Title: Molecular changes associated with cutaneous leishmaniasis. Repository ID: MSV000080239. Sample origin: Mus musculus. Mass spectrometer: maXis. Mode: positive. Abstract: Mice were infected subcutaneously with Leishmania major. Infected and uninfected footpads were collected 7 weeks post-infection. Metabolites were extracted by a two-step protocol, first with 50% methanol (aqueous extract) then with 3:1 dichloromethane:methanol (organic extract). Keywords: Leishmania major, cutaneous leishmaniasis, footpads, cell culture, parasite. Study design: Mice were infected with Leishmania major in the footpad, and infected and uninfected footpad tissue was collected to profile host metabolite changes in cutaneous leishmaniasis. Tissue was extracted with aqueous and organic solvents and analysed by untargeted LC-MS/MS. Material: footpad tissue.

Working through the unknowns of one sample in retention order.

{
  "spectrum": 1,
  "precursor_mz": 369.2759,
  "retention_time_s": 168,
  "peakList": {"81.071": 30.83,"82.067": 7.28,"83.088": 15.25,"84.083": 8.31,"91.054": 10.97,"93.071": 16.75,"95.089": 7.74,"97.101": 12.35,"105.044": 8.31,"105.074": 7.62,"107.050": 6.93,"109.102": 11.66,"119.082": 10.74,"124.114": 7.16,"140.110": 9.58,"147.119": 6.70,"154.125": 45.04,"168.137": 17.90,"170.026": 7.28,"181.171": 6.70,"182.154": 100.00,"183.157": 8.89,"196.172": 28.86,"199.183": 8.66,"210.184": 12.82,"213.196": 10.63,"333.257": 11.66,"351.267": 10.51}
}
Ion formula probably C20H37N2O4+. A better scan would help confirm this.
Assigned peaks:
m/z 351.267 C20H35N2O3+ (H2O lost)
m/z 333.257 C20H33N2O2+ (2 H2O lost)
m/z 213.196 C12H25N2O+
m/z 210.184 C13H24NO+
m/z 196.172 C12H22NO+
m/z 182.154 C11H20NO+
m/z 181.171 C11H21N2+
m/z 168.137 C10H18NO+
m/z 124.114 C8H14N+
m/z 119.082 C4H11N2O2+
m/z 109.102 C8H13+
m/z 107.050 C7H7O+
m/z 105.044 C6H5N2+
m/z 97.101 C7H13+
m/z 93.071 C7H9+
m/z 91.054 C7H7+
m/z 84.083 C5H10N+
m/z 81.071 C6H9+
Ranked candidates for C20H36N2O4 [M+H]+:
NCC1(CC(=O)OCCOC(=O)CC2(CN)CCCCC2)CCCCC1 (24%)
not listed (76%)

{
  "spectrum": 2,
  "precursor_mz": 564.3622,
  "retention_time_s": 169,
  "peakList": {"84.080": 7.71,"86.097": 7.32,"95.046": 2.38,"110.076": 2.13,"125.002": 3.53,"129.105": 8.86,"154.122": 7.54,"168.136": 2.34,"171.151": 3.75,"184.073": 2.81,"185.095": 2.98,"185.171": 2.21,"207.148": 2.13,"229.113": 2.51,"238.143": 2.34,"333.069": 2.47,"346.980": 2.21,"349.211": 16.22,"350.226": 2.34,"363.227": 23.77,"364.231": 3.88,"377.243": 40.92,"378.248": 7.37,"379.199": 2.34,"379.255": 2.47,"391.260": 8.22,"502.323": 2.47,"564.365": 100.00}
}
Fragments with one fitting formula: 86.097 C5H12N+, 84.080 C5H10N+. No formula scored well. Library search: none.

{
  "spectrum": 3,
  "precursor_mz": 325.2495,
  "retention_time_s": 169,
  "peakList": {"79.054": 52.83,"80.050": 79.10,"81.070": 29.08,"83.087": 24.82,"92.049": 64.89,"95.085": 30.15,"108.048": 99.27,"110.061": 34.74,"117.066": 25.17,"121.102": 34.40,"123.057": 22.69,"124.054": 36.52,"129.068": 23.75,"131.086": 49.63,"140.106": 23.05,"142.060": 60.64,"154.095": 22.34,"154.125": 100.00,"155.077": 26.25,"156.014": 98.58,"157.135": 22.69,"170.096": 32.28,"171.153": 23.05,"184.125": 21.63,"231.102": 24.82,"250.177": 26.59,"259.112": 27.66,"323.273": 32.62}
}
Ion formula probably C18H33N2O3+. A better scan would help confirm this.

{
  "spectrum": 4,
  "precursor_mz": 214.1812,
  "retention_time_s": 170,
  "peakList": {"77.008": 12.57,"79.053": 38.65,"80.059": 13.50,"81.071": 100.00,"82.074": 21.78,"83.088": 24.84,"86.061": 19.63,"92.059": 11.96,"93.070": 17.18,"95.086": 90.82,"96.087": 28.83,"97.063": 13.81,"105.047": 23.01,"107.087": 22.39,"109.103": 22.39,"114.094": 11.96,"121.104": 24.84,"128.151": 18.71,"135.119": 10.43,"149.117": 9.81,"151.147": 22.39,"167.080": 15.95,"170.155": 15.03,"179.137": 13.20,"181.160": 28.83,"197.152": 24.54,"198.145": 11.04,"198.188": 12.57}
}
Ion formula probably C12H24NO2+.
Assigned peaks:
m/z 197.152 C12H21O2+ (NH3 lost)
m/z 170.155 C10H20NO+ (C2H4O lost)
m/z 151.147 C11H19+ (CH5NO2 lost)
m/z 109.103 C8H13+
m/z 107.087 C8H11+
m/z 97.063 C6H9O+
m/z 95.086 C7H11+
m/z 93.070 C7H9+
m/z 86.061 C4H8NO+
m/z 81.071 C6H9+
m/z 79.053 C6H7+

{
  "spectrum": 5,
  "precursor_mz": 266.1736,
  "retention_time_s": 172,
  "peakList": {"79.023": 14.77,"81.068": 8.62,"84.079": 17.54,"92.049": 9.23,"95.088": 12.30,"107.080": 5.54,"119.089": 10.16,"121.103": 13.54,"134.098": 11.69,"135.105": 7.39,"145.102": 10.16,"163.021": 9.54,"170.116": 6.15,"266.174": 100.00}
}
The ion is C13H25NNaO3+. This ion alone may not settle the call.

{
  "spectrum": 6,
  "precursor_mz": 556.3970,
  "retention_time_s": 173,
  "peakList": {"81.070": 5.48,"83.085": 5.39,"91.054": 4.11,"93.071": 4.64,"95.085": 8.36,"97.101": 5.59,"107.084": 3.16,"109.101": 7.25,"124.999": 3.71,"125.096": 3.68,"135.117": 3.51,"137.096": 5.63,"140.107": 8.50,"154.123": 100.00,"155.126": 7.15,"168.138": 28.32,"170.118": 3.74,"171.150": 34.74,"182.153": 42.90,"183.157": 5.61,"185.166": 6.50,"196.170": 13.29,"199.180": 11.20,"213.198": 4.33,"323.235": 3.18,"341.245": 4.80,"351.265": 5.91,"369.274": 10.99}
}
Ion formula probably C29H54N3O7+.
Assigned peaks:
m/z 369.274 C20H37N2O4+
m/z 351.265 C20H35N2O3+
m/z 341.245 C18H33N2O4+
m/z 213.198 C12H25N2O+
m/z 199.180 C11H23N2O+
m/z 196.170 C12H22NO+
m/z 185.166 C10H21N2O+
m/z 182.153 C11H20NO+
m/z 171.150 C9H19N2O+
m/z 168.138 C10H18NO+
m/z 154.123 C9H16NO+
m/z 140.107 C8H14NO+
m/z 137.096 C9H13O+
m/z 109.101 C8H13+
m/z 97.101 C7H13+
m/z 95.085 C7H11+
m/z 93.071 C7H9+
m/z 91.054 C7H7+
m/z 83.085 C6H11+
m/z 81.070 C6H9+

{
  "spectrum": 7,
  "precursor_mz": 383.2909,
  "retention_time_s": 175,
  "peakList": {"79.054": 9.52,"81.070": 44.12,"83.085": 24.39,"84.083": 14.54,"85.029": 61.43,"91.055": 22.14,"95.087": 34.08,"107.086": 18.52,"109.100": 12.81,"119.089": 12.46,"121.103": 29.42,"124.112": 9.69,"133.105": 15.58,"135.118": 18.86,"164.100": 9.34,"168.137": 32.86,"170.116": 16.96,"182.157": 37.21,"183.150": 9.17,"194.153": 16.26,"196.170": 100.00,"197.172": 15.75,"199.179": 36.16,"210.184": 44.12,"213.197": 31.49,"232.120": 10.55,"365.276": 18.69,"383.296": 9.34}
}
Ion formula probably C21H39N2O4+. A better scan would help confirm this.
Assigned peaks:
m/z 213.197 C12H25N2O+
m/z 210.184 C13H24NO+
m/z 199.179 C11H23N2O+
m/z 196.170 C12H22NO+
m/z 194.153 C12H20NO+
m/z 183.150 C10H19N2O+
m/z 170.116 C9H16NO2+
m/z 168.137 C10H18NO+
m/z 135.118 C10H15+
m/z 124.112 C8H14N+
m/z 121.103 C9H13+
m/z 109.100 C8H13+
m/z 107.086 C8H11+
m/z 95.087 C7H11+
m/z 91.055 C7H7+
m/z 85.029 C4H5O2+
m/z 83.085 C6H11+
m/z 81.070 C6H9+
m/z 79.054 C6H7+

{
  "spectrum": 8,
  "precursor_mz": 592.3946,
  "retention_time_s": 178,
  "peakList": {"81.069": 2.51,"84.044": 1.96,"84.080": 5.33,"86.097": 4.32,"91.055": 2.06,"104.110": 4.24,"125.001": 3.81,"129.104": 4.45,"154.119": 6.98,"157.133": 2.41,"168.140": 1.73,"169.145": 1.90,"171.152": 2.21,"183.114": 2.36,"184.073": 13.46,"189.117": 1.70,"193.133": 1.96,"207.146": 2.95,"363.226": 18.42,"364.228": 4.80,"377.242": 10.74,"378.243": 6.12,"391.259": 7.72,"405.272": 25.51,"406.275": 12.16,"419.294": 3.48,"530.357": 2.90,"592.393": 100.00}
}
Fragments with one fitting formula: 168.140 C10H18NO+, 129.104 C6H13N2O+, 86.097 C5H12N+, 84.080 C5H10N+. No formula scored well. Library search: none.

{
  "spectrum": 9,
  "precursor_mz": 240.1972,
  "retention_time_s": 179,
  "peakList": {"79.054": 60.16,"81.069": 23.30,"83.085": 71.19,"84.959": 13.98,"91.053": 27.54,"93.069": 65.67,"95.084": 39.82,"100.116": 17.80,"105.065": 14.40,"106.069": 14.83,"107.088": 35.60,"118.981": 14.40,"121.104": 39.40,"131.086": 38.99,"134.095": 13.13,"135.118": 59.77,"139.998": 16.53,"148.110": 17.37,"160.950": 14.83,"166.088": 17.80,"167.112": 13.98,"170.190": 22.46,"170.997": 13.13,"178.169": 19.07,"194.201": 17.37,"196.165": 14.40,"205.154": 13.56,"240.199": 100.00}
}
Ion formula probably C14H26NO2+.

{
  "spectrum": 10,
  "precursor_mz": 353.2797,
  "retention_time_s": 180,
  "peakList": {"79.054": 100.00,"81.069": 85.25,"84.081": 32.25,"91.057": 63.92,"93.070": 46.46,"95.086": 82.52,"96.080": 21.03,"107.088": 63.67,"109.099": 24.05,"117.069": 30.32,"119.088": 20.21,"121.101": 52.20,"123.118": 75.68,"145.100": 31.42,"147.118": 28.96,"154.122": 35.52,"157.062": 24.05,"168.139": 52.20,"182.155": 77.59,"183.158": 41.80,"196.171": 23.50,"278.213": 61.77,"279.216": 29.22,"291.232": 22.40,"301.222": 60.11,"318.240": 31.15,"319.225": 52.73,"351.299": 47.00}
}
Ion formula probably C20H37N2O3+.
Assigned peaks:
m/z 318.240 C20H32NO2+ (H2O + NH3 lost)
m/z 291.232 C19H31O2+ (CH6N2O lost)
m/z 278.213 C17H28NO2+ (C3H9NO lost)
m/z 196.171 C12H22NO+
m/z 182.155 C11H20NO+
m/z 168.139 C10H18NO+
m/z 157.062 C6H9N2O3+
m/z 154.122 C9H16NO+
m/z 147.118 C11H15+
m/z 145.100 C11H13+
m/z 123.118 C9H15+
m/z 121.101 C9H13+
m/z 117.069 C9H9+
m/z 96.080 C6H10N+
m/z 95.086 C7H11+
m/z 93.070 C7H9+
m/z 84.081 C5H10N+
m/z 81.069 C6H9+
m/z 79.054 C6H7+

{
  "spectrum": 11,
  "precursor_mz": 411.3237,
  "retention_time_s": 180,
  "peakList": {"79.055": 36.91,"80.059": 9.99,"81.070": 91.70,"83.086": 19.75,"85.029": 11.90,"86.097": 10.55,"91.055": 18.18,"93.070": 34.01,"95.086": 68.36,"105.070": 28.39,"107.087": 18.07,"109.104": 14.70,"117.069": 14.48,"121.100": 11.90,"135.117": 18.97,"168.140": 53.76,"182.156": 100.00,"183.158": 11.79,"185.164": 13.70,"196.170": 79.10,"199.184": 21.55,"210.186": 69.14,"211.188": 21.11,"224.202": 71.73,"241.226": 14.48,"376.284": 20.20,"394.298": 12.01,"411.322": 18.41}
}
Neutral losses: NH3 to 394.298, H2O + NH3 to 376.284. Candidate ion formulas, none certain: C23H43N2O4+ (score 0.73, explains 89%). Top candidate: [M+H]+ of C23H42N2O4. If C23H43N2O4+: main product ions: 394.298 C23H40NO4+, 376.284 C23H38NO3+, 241.226 C14H29N2O+, 224.202 C14H26NO+, 210.186 C13H24NO+, 196.170 C12H22NO+, 185.164 C10H21N2O+, 182.156 C11H20NO+, 168.140 C10H18NO+, 135.117 C10H15+, 121.100 C9H13+, 117.069 C9H9+, 107.087 C8H11+, 105.070 C8H9+, 95.086 C7H11+, 93.070 C7H9+, 91.055 C7H7+, 86.097 C5H12N+, 85.029 C4H5O2+, 83.086 C6H11+, 81.070 C6H9+, 79.055 C6H7+. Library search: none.

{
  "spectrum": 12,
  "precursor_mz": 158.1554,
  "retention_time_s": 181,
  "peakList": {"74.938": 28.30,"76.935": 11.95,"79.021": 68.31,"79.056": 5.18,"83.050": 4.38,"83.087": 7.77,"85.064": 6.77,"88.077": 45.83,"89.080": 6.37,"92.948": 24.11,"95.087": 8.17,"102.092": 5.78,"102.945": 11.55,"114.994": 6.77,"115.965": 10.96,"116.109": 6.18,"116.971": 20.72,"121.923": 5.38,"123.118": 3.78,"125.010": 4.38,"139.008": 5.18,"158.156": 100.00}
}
Likely formula C9H19NO ([M+H]+, ion C9H20NO+). Much of the strong signal is not assigned to this ion.

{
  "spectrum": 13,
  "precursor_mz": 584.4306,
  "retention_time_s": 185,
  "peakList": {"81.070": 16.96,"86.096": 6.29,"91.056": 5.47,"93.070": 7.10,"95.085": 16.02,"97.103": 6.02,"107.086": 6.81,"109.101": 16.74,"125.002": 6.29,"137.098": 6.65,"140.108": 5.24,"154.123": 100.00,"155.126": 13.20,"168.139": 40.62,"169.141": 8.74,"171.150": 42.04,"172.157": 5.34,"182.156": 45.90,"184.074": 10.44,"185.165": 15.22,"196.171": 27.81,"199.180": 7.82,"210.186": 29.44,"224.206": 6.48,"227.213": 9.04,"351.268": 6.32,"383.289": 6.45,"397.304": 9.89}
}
Fragments with one fitting formula: 137.098 C9H13O+, 97.103 C7H13+, 86.096 C5H12N+. No formula scored well. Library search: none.

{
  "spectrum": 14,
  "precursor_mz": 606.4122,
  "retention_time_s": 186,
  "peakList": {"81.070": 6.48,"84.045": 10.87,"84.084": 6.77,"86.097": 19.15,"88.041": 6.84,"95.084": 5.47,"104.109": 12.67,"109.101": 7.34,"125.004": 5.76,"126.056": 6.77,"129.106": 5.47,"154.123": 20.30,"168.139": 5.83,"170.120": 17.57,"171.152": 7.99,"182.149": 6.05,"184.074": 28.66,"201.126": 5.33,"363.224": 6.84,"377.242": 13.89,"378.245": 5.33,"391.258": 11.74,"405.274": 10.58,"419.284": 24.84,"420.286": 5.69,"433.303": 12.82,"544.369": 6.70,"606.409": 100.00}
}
Fragments with one fitting formula: 170.120 C9H16NO2+, 104.109 C5H14NO+, 88.041 C3H6NO2+, 86.097 C5H12N+. No formula scored well. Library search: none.

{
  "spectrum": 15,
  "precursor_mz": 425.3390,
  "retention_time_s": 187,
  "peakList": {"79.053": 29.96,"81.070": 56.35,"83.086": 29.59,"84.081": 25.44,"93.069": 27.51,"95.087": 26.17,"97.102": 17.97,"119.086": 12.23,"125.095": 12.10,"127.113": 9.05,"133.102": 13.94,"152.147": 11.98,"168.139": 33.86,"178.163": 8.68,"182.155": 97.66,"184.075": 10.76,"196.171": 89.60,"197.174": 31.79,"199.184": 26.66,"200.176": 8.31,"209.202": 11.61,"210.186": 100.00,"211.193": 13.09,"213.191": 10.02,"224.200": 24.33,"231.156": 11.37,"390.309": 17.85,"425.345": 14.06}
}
Ion formula probably C24H45N2O4+.
Assigned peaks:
m/z 224.200 C14H26NO+
m/z 210.186 C13H24NO+
m/z 209.202 C13H25N2+
m/z 196.171 C12H22NO+
m/z 184.075 C12H10NO+
m/z 182.155 C11H20NO+
m/z 168.139 C10H18NO+
m/z 133.102 C10H13+
m/z 127.113 C8H15O+
m/z 125.095 C8H13O+
m/z 119.086 C9H11+
m/z 97.102 C7H13+
m/z 95.087 C7H11+
m/z 93.069 C7H9+
m/z 84.081 C5H10N+
m/z 83.086 C6H11+
m/z 81.070 C6H9+
m/z 79.053 C6H7+

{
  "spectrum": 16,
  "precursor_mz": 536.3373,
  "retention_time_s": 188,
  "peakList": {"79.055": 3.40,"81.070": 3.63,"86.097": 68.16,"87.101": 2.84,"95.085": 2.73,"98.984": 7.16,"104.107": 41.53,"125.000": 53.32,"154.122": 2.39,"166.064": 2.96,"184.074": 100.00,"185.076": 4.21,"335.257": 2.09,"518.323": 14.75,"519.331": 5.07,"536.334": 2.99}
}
Likely formula C26H50NO8P ([M+H]+, ion C26H51NO8P+). Likely class: Glycerophospholipids.
Assigned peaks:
m/z 536.334 precursor
m/z 518.323 C26H49NO7P+ (H2O lost)
m/z 125.000 C2H6O4P+
m/z 104.107 C5H14NO+
m/z 98.984 H4O4P+
m/z 86.097 C5H12N+

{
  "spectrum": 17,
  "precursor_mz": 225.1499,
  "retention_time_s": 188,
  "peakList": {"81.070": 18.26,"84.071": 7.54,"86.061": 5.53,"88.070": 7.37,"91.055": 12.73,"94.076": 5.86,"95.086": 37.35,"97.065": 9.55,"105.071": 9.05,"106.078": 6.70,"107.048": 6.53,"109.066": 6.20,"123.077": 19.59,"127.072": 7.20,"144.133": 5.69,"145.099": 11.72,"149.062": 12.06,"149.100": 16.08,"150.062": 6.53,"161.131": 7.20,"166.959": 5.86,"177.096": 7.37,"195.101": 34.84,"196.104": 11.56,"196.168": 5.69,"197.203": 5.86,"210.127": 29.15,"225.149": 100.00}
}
Ion formula probably C13H21O3+.
Assigned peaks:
m/z 225.149 precursor
m/z 195.101 C11H15O3+ (C2H6 lost)
m/z 161.131 C12H17+ (CH2O2 + H2O lost)
m/z 109.066 C7H9O+
m/z 107.048 C7H7O+
m/z 105.071 C8H9+
m/z 97.065 C6H9O+
m/z 95.086 C7H11+
m/z 91.055 C7H7+
m/z 81.070 C6H9+

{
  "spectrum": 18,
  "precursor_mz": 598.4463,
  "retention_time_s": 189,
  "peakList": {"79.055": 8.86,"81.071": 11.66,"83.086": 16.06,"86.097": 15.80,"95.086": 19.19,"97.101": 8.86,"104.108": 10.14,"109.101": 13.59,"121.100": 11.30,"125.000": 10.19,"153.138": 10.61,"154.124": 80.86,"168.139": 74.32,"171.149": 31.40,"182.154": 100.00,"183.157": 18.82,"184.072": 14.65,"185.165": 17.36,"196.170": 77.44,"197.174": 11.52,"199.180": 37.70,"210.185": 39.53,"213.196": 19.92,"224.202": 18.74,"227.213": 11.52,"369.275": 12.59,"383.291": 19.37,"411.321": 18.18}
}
Fragments with one fitting formula: 104.108 C5H14NO+, 97.101 C7H13+, 86.097 C5H12N+, 83.086 C6H11+, 81.071 C6H9+, 79.055 C6H7+. No formula scored well. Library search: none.

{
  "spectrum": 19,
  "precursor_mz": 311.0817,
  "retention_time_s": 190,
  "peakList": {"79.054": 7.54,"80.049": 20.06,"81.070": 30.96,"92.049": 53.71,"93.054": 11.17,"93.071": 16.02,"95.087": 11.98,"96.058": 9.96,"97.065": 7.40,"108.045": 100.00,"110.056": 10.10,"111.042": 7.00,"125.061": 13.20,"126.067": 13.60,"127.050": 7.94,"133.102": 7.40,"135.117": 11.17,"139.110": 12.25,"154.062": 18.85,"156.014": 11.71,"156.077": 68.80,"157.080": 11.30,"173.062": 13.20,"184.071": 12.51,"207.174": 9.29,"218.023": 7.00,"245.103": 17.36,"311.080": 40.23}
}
[M+H]+ of C12H14N4O4S, probably Sulfadimethoxine, COc1cc(NS(=O)(=O)c2ccc(N)cc2)nc(OC)n1. Likely class: Benzene and substituted derivatives.
Assigned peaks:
m/z 311.080 precursor
m/z 245.103 C12H13N4O2+ (H2O2S lost)
m/z 218.023 C6H8N3O4S+ from *S(=O)(=O)Nc1cc(OC)nc(OC)n1
m/z 184.071 C7H10N3O3+
m/z 156.077 C6H10N3O2+ from *Nc1cc(OC)nc(OC)n1
m/z 154.062 C6H8N3O2+ from *Nc1cc(OC)nc(OC)n1
m/z 135.117 C10H15+
m/z 133.102 C10H13+
m/z 127.050 C5H7N2O2+
m/z 126.067 C5H8N3O+
m/z 125.061 C7H9O2+
m/z 108.045 C6H6NO+
m/z 97.065 C6H9O+
m/z 95.087 C7H11+
m/z 93.071 C7H9+
m/z 92.049 C6H6N+ from *c1ccc(N)cc1
m/z 81.070 C6H9+
m/z 80.049 C5H6N+
m/z 79.054 C6H7+
Ranked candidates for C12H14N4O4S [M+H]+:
Sulfadimethoxine, COc1cc(NS(=O)(=O)c2ccc(N)cc2)nc(OC)n1 (82%)
sulphamoprine, COc1cc(OC)nc(NS(=O)(=O)c2ccc(N)cc2)n1 (9%)
not listed (9%)
